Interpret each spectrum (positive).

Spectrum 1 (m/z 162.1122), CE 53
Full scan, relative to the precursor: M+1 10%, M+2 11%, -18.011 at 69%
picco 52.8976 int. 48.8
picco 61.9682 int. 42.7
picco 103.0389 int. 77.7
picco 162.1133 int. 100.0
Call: Ion formula C7H16NO3+; adduct and structure open. RT = 25.2 min

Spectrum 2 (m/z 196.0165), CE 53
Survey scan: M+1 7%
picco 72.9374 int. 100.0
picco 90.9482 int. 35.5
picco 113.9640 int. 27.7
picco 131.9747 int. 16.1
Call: Reads as inorganic or metal-containing ion. Confidence 0.80. RT = 27.1 min

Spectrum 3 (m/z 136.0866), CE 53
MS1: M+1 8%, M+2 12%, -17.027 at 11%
picco 58.8502 int. 3.7
picco 68.0499 int. 21.5 [C4H6N+ loss of C3H4N2]
picco 73.5031 int. 3.4
picco 88.3455 int. 4.2
picco 91.6814 int. 3.6
picco 95.0608 int. 100.0 [C5H7N2+ loss of C2H3N]
picco 97.8522 int. 3.5
Call: Ion formula C7H10N3+; adduct and structure open. Confidence 1.00. RT = 19.7 min

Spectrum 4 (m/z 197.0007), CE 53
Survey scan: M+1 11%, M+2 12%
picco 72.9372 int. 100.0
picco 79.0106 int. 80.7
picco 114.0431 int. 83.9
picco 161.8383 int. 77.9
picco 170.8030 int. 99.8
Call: Reads as inorganic or metal-containing ion. Confidence 0.65. RT = 27.8 min

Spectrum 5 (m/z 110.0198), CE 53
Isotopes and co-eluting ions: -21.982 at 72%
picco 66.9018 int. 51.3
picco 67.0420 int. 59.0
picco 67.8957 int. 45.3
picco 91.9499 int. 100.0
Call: Reads as inorganic or metal-containing ion. Confidence 0.65. RT = 22.9 min

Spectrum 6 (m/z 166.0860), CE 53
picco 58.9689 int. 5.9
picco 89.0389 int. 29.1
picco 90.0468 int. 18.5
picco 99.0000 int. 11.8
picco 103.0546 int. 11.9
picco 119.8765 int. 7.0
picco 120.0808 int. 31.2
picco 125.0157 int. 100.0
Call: Ion formula C9H12NO2+; adduct and structure open. Much of the strong signal is not assigned to this ion. The spectrum may be mixed. RT = 18.9 min

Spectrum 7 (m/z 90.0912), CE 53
picco 70.0656 int. 9.2
picco 72.0811 int. 100.0 [C4H10N+ loss of H2O]
picco 82.9231 int. 6.8
picco 90.0917 int. 47.9 [C4H12NO+ (precursor)]
Call: Ion C4H12NO+, likely [M+H]+ of C4H11NO; structure open. Confidence 0.83. The spectrum may be mixed. RT = 27.6 min.
Structure candidates for C4H11NO [M+H]+, most likely first: Dimethylethanolamine, CN(C)CCO 0.41; 2-(ethylamino)ethanol, CCNCCO 0.09; N-methylpropan-1-amine oxide, CCC[NH+](C)[O-] 0.08; not listed 0.42

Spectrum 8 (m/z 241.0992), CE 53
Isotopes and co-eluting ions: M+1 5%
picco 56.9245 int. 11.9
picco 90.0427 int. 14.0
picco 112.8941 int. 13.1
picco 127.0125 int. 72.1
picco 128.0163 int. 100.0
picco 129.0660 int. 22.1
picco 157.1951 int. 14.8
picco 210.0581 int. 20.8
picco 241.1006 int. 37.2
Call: Losses from the precursor: CH5N to 210.0581. No confident formula. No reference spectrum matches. RT = 24.2 min

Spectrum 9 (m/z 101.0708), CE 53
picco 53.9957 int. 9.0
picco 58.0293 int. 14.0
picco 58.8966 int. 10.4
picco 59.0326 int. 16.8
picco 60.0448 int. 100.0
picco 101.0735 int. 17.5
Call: Formula candidates: C4H9N2O+ 0.27. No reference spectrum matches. The spectrum may be mixed. RT = 30.5 min

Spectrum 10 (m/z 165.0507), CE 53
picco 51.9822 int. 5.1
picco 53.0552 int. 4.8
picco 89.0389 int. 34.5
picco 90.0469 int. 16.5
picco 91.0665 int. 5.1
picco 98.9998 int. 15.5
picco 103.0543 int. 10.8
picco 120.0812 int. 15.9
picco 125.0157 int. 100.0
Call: No confident formula. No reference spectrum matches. The spectrum may be mixed. RT = 20.2 min

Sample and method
Source: Rattus norvegicus
Acquired on: Thermo Q Exactive Orbitrap
Study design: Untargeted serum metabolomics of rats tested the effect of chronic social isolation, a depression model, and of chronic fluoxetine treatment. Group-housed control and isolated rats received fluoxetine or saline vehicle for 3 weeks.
Material: serum
Time: 3 weeks treatment
Health: control (group housed)
Treatment: vehicle (saline)
Sample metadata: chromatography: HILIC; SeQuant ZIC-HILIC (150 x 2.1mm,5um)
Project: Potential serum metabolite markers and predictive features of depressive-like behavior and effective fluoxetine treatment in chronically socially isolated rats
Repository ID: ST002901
